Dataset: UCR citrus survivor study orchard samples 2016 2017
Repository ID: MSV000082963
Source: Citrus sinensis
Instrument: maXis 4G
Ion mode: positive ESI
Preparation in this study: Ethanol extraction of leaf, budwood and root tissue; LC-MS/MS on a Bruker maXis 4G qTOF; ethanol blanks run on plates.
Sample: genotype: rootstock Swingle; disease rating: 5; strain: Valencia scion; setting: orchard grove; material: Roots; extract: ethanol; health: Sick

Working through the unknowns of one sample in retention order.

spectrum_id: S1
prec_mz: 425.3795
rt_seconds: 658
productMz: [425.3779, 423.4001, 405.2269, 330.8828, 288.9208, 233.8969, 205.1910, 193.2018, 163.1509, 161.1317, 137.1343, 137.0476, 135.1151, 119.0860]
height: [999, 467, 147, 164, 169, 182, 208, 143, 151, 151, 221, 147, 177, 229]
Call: The ion is C30H49O+. A better scan would help confirm this. Some main peaks are unassigned, so the spectrum may be mixed.

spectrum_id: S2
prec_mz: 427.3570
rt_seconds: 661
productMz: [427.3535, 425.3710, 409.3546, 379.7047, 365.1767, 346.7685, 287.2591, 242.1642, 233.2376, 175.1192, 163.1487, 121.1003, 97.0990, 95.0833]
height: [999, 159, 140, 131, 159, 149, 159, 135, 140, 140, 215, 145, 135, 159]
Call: Tentative composition C29H47O2+. A better scan would help confirm this. Some main peaks are unassigned, so the spectrum may be mixed.

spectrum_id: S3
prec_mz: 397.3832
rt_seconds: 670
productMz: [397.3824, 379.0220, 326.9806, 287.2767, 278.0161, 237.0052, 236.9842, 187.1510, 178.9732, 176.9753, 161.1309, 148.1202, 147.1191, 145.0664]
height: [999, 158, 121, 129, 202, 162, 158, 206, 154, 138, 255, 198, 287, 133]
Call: Tentative composition C29H49+. A better scan would help confirm this. Some main peaks are unassigned, so the spectrum may be mixed.
